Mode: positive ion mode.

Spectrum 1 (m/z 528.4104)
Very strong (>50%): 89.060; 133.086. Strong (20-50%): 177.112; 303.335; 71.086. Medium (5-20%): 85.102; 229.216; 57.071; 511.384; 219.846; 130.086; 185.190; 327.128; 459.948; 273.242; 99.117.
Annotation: Tentatively CCCCCCCCCCOCCOCCOCCOCCOCCOCCOCCOCCO or a related isomer (C26H54O9, [M+NH4]+). Likely class: Organooxygen compounds. Confidence 0.69. RT 11.9 min.
Peak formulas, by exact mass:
  229.216 C14H29O2+
  185.190 C12H25O+
  177.112 C8H17O4+
  133.086 C6H13O3+
  99.117 C7H15+
  89.060 C4H9O2+
  85.102 C6H13+
  71.086 C5H11+
  57.071 C4H9+
Chance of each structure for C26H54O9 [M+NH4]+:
  CCCCCCCCCCOCCOCCOCCOCCOCCOCCOCCOCCO (69%)
  not listed (31%)

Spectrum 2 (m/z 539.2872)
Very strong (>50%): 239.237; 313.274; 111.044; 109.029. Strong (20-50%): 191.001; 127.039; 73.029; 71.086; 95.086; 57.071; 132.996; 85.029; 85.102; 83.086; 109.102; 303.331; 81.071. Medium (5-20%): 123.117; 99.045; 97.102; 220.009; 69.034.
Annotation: By mass alone: 127.039 C6H7O3+, 123.117 C9H15+, 111.044 C6H7O2+, 109.102 C8H13+, 109.029 C6H5O2+, 99.045 C5H7O2+, 97.102 C7H13+, 95.086 C7H11+, 85.102 C6H13+, 85.029 C4H5O2+, 83.086 C6H11+, 81.071 C6H9+, 73.029 C3H5O2+, 71.086 C5H11+, 69.034 C4H5O+, 57.071 C4H9+. RT 12.0 min.

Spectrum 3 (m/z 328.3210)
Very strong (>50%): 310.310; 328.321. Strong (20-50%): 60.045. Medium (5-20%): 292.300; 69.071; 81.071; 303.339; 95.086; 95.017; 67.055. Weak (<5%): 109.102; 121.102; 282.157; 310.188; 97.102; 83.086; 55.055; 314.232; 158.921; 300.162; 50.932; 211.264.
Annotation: Ion formula C20H42NO2+; adduct and structure open. RT 12.0 min.

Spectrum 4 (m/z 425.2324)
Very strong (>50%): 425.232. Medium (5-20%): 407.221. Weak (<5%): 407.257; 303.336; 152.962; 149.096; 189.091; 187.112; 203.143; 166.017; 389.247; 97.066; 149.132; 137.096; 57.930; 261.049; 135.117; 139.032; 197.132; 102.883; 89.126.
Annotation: Best ion formula, uncertain: C26H33O5+. RT 12.0 min.

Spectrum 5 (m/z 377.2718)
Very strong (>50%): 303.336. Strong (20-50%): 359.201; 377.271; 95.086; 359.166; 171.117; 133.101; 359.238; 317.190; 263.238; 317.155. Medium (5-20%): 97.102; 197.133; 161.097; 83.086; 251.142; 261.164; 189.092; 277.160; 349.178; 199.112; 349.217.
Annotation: By mass alone: 133.101 C10H13+, 97.102 C7H13+, 95.086 C7H11+, 83.086 C6H11+. RT 12.1 min.

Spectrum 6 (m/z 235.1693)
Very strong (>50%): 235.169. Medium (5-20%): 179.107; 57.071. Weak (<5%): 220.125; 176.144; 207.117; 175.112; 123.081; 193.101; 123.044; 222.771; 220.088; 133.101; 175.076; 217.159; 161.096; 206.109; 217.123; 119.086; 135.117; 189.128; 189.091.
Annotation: [M+H]+ of C15H22O2; best candidate, uncertain: 3,5-Ditert-butyl-4-hydroxybenzaldehyde, CC(C)(C)c1cc(C=O)cc(C(C)(C)C)c1O. Confidence 0.55. RT 12.1 min.
Peak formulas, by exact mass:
  235.169 C15H23O2+ precursor
  179.107 C11H15O2+ (C4H8 lost)
  175.112 C12H15O+ (C3H8O lost)
  161.096 C11H13O+ (C4H10O lost)
  133.101 C10H13+
  123.081 C8H11O+
  123.044 C7H7O2+
  57.071 C4H9+
Chance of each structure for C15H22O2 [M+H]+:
  3,5-Ditert-butyl-4-hydroxybenzaldehyde, CC(C)(C)c1cc(C=O)cc(C(C)(C)C)c1O (55%)
  3,5-Di-tert-butylsalicylaldehyde, CC(C)(C)c1cc(C=O)c(O)c(C(C)(C)C)c1 (6%)
  not listed (39%)

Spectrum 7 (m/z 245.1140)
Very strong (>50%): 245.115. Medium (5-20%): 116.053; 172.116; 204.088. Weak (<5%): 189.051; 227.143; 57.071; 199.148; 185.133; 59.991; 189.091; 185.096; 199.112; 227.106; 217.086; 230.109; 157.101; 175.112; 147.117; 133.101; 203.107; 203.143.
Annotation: Losses from the precursor: C4H8 to 189.051. By mass alone: 147.117 C11H15+, 133.101 C10H13+, 57.071 C4H9+. Ranked ion formulas (unconfirmed): C11H21N2S2+ (score 0.09, explains 45%). RT 12.1 min.

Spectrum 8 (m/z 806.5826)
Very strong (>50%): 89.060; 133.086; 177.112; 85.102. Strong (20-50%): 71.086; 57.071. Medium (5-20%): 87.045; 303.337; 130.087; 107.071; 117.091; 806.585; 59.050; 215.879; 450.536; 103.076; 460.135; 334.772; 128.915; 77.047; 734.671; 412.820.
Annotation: Tentatively CCCCCCCCCCCOCCOCCOCCOCCOCCOCCOCCOCCOCCOCCOCCOCCOCCOCCO or a related isomer (C39H80O15, [M+NH4]+). Likely class: Organooxygen compounds. Confidence 0.51. RT 12.1 min.
Peak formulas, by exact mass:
  806.585 C39H84NO15+ precursor
  177.112 C8H17O4+
  133.086 C6H13O3+
  117.091 C6H13O2+
  107.071 C4H11O3+
  103.076 C5H11O2+
  89.060 C4H9O2+
  87.045 C4H7O2+
  85.102 C6H13+
  71.086 C5H11+
  59.050 C3H7O+
  57.071 C4H9+
Chance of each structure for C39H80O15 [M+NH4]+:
  CCCCCCCCCCCOCCOCCOCCOCCOCCOCCOCCOCCOCCOCCOCCOCCOCCOCCO (38%)
  not listed (62%)

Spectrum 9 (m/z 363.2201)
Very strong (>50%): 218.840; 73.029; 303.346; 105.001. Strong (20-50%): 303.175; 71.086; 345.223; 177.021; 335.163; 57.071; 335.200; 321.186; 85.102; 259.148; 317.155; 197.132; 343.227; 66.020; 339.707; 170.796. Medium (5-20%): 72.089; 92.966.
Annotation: Best ion formula, uncertain: C18H35O5S+. This ion alone may not settle the call. RT 12.2 min.

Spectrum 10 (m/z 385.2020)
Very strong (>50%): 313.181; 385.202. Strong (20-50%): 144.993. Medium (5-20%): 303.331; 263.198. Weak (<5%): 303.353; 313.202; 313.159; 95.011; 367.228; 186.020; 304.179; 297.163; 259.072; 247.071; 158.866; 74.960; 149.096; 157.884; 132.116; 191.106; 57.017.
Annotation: Best ion formula, uncertain: C18H34NaO5S+. Confidence 0.71. RT 12.2 min.
Peak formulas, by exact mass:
  385.202 C18H34NaO5S+ precursor
  313.181 C15H30NaO3S+ (C3H4O2 lost)
  144.993 C3H6NaO3S+
Chance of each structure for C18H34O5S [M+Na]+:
  CCCCCCCCCCCCOC(=O)CCS(=O)CCC(=O)O (in silico) (13%)
  not listed (87%)

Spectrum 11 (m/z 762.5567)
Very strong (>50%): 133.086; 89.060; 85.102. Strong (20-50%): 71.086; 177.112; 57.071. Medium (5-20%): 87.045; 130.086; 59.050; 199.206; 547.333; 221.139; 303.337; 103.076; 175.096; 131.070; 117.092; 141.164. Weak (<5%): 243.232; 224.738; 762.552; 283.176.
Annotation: Likely formula C37H76O14 ([M+NH4]+, ion C37H80NO14+). Likely class: Organooxygen compounds. Confidence 0.86. RT 12.2 min.
Peak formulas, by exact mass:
  762.552 C37H80NO14+ precursor
  547.333 C24H51O13+
  283.176 C12H27O7+
  243.232 C15H31O2+
  221.139 C10H21O5+
  199.206 C13H27O+
  177.112 C8H17O4+
  175.096 C8H15O4+
  141.164 C10H21+
  133.086 C6H13O3+
  131.070 C6H11O3+
  117.092 C6H13O2+
  103.076 C5H11O2+
  89.060 C4H9O2+
  87.045 C4H7O2+
  85.102 C6H13+
  71.086 C5H11+
  59.050 C3H7O+
  57.071 C4H9+
Chance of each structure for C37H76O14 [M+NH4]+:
  CCCCCCCCCCCOCCOCCOCCOCCOCCOCCOCCOCCOCCOCCOCCOCCOCCO (46%)
  not listed (54%)

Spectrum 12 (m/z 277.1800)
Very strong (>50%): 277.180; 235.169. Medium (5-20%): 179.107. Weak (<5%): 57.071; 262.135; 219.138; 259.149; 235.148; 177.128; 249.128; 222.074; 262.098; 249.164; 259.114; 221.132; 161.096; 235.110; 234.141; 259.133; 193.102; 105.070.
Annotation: Likely formula C17H24O3 ([M+H]+, ion C17H25O3+). Confidence 0.73. RT 12.2 min.
Peak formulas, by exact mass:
  277.180 C17H25O3+ precursor
  235.169 C15H23O2+ (C2H2O lost)
  179.107 C11H15O2+ (C6H10O lost)
  57.071 C4H9+
Chance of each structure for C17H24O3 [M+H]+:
  (3,6-ditert-butyl-2-formylphenyl) acetate, CC(=O)Oc1c(C(C)(C)C)ccc(C(C)(C)C)c1C=O (9%)
  (2,6-ditert-butyl-4-formylphenyl) acetate, CC(=O)Oc1c(C(C)(C)C)cc(C=O)cc1C(C)(C)C (4%)
  CC(=O)OC=C1C=C(C(C)(C)C)C(=O)C(C(C)(C)C)=C1 (3%)
  not listed (84%)

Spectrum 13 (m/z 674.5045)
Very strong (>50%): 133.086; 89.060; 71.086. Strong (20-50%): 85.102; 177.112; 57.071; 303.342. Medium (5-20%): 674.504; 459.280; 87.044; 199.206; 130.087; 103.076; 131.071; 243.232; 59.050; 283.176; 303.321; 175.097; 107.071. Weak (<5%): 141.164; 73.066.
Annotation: Tentatively CCCCCCCCCCCOCCOCCOCCOCCOCCOCCOCCOCCOCCOCCOCCO or a related isomer (C33H68O12, [M+NH4]+). Likely class: Organooxygen compounds. Confidence 0.63. RT 12.2 min.
Peak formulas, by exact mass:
  674.504 C33H72NO12+ precursor
  459.280 C20H43O11+
  283.176 C12H27O7+
  243.232 C15H31O2+
  199.206 C13H27O+
  177.112 C8H17O4+
  175.097 C8H15O4+
  141.164 C10H21+
  133.086 C6H13O3+
  131.071 C6H11O3+
  107.071 C4H11O3+
  103.076 C5H11O2+
  89.060 C4H9O2+
  87.044 C4H7O2+
  85.102 C6H13+
  73.066 C4H9O+
  71.086 C5H11+
  59.050 C3H7O+
  57.071 C4H9+
Chance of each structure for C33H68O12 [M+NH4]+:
  CCCCCCCCCCCOCCOCCOCCOCCOCCOCCOCCOCCOCCOCCOCCO (63%)
  not listed (37%)

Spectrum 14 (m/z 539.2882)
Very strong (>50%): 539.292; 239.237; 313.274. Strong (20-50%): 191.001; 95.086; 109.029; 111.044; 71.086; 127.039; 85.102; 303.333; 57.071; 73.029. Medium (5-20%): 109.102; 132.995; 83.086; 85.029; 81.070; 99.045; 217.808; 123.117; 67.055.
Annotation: Best ion formula, uncertain: C25H47O10S+. Confidence 0.51. RT 12.3 min.
Peak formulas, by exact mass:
  539.292 C25H47O10S+ precursor
  313.274 C19H37O3+
  132.995 C4H5O3S+
  127.039 C6H7O3+
  123.117 C9H15+
  111.044 C6H7O2+
  109.102 C8H13+
  109.029 C6H5O2+
  99.045 C5H7O2+
  95.086 C7H11+
  85.102 C6H13+
  85.029 C4H5O2+
  83.086 C6H11+
  81.070 C6H9+
  73.029 C3H5O2+
  71.086 C5H11+
  67.055 C5H7+
  57.071 C4H9+

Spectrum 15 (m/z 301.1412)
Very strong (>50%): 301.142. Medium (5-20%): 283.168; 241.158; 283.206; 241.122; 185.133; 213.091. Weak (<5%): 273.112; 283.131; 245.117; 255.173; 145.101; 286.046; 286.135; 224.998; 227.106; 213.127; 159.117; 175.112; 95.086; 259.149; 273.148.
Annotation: Best ion formula, uncertain: C16H22NaO4+. RT 12.4 min.

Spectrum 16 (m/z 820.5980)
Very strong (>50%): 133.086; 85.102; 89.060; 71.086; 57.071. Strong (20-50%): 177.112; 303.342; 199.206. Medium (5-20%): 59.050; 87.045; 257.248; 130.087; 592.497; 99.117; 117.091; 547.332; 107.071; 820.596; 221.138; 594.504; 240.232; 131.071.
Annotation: Likely formula C40H82O15 ([M+NH4]+, ion C40H86NO15+). Confidence 0.84. RT 12.5 min.
Peak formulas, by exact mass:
  820.596 C40H86NO15+ precursor
  257.248 C16H33O2+
  240.232 C15H30NO+
  221.138 C10H21O5+
  199.206 C13H27O+
  177.112 C8H17O4+
  133.086 C6H13O3+
  131.071 C6H11O3+
  117.091 C6H13O2+
  107.071 C4H11O3+
  99.117 C7H15+
  89.060 C4H9O2+
  87.045 C4H7O2+
  85.102 C6H13+
  71.086 C5H11+
  59.050 C3H7O+
  57.071 C4H9+
Chance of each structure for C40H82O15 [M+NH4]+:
  CCCCCCCCCCCCOCCOCCOCCOCCOCCOCCOCCOCCOCCOCCOCCOCCOCCOCCO (30%)
  not listed (70%)

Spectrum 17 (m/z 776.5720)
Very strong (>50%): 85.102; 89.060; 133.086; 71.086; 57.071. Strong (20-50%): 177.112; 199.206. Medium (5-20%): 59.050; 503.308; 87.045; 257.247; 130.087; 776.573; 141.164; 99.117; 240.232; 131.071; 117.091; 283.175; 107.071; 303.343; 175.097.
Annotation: Likely formula C38H78O14 ([M+NH4]+, ion C38H82NO14+). Likely class: Organooxygen compounds. Confidence 0.89. RT 12.5 min.
Peak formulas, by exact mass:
  776.573 C38H82NO14+ precursor
  503.308 C22H47O12+
  240.232 C15H30NO+
  199.206 C13H27O+
  177.112 C8H17O4+
  175.097 C8H15O4+
  141.164 C10H21+
  133.086 C6H13O3+
  131.071 C6H11O3+
  117.091 C6H13O2+
  107.071 C4H11O3+
  99.117 C7H15+
  89.060 C4H9O2+
  87.045 C4H7O2+
  85.102 C6H13+
  71.086 C5H11+
  59.050 C3H7O+
  57.071 C4H9+
Chance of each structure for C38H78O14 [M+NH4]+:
  CCCCCCCCCCCCOCCOCCOCCOCCOCCOCCOCCOCCOCCOCCOCCOCCOCCO (47%)
  not listed (53%)

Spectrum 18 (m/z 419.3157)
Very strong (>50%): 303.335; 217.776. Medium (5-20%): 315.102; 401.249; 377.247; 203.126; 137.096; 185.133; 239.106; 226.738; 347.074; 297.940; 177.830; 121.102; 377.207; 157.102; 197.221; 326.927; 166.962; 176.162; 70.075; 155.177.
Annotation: Best ion formula, uncertain: C26H43O4+. RT 12.5 min.

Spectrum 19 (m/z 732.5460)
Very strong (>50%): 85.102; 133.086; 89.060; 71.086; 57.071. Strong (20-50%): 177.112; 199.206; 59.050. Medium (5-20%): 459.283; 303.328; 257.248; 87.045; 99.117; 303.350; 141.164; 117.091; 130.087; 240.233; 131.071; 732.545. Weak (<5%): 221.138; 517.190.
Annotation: Tentatively CCCCCCCCCCCCOCCOCCOCCOCCOCCOCCOCCOCCOCCOCCOCCOCCO or a related isomer (C36H74O13, [M+NH4]+). Likely class: Organooxygen compounds. Confidence 0.52. RT 12.5 min.
Peak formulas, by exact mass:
  732.545 C36H78NO13+ precursor
  459.283 C20H43O11+
  257.248 C16H33O2+
  240.233 C15H30NO+
  221.138 C10H21O5+
  199.206 C13H27O+
  177.112 C8H17O4+
  141.164 C10H21+
  133.086 C6H13O3+
  131.071 C6H11O3+
  117.091 C6H13O2+
  99.117 C7H15+
  89.060 C4H9O2+
  87.045 C4H7O2+
  85.102 C6H13+
  71.086 C5H11+
  59.050 C3H7O+
  57.071 C4H9+
Chance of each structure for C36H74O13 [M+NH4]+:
  CCCCCCCCCCCCOCCOCCOCCOCCOCCOCCOCCOCCOCCOCCOCCOCCO (52%)
  not listed (48%)

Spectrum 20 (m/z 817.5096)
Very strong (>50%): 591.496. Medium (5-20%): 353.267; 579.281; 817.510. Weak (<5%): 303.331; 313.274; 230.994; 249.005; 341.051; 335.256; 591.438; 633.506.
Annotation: Tentatively the lipid SQDG 32:0 (C41H78O12S, [M+Na]+). Confidence 0.69. RT 12.6 min.
Peak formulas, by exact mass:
  817.510 C41H78NaO12S+ precursor
  579.281 C25H48NaO11S+
  353.267 C19H38NaO4+

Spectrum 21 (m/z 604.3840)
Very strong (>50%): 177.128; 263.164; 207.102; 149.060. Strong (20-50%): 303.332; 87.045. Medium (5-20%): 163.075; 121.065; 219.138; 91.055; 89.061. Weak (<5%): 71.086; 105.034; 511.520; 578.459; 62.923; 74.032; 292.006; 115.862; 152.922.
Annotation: Likely Cc1cc(CCC(=O)OCCOCCOCCOC(=O)CCc2cc(C)c(O)c(C(C)(C)C)c2)cc(C(C)(C)C)c1O (C34H50O8, [M+NH4]+). Likely class: Benzene and substituted derivatives. Confidence 0.81. RT 12.6 min.
Peak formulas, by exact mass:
  263.164 C16H23O3+ (piece *CCOC(=O)CCc1cc(C)c(O)c(C(C)(C)C)c1)
  219.138 C14H19O2+ (piece *C(=O)CCc1cc(C)c(O)c(C(C)(C)C)c1)
  207.102 C12H15O3+
  177.128 C12H17O+ (piece *Cc1cc(C)c(O)c(C(C)(C)C)c1)
  163.075 C10H11O2+
  149.060 C9H9O2+
  121.065 C8H9O+
  105.034 C7H5O+
  91.055 C7H7+ benzyl/tropylium
  87.045 C4H7O2+
  71.086 C5H11+
Chance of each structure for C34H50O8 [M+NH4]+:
  Cc1cc(CCC(=O)OCCOCCOCCOC(=O)CCc2cc(C)c(O)c(C(C)(C)C)c2)cc(C(C)(C)C)c1O (81%)
  not listed (19%)

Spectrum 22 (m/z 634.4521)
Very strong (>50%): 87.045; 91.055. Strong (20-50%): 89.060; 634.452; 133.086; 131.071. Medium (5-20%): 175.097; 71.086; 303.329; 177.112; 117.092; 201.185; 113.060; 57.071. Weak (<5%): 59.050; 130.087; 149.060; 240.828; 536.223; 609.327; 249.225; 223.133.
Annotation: Likely CCCCCCCCOCCOCCOCCOCCOCCOCCOCCOCCOCCOCc1ccccc1 (C33H60O10, [M+NH4]+). Likely class: Benzene and substituted derivatives. Confidence 0.74. RT 12.6 min.
Peak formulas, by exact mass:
  634.452 C33H64NO10+ precursor
  201.185 C12H25O2+ (piece *CCOCCOCCCCCCCC)
  177.112 C8H17O4+
  175.097 C8H15O4+
  149.060 C9H9O2+
  133.086 C6H13O3+
  131.071 C6H11O3+
  117.092 C6H13O2+
  113.060 C6H9O2+
  91.055 C7H7+ benzyl/tropylium
  89.060 C4H9O2+
  87.045 C4H7O2+
  71.086 C5H11+ (piece *CCCCC)
  59.050 C3H7O+
  57.071 C4H9+ (piece *CCCC)
Chance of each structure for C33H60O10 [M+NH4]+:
  CCCCCCCCOCCOCCOCCOCCOCCOCCOCCOCCOCCOCc1ccccc1 (74%)
  Nonoxynol-9, CCCCCCCCCc1ccc(OCCOCCOCCOCCOCCOCCOCCOCCOCCO)cc1 (4%)
  not listed (22%)

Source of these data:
Instrument: Orbitrap QExactive HF
Preparation in this study: Solid-phase extracted DOM and algal extracts, reversed-phase LC, Orbitrap Q Exactive HF, positive mode MS2.
Study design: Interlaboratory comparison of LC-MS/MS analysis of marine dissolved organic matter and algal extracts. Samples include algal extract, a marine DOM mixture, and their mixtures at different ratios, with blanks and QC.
This injection: material: Suwannee River NOM reference standard; run type: standard
Project: DOM Interlab-LCMS 2021 - lab15
Tags: DOM, Interlab Study
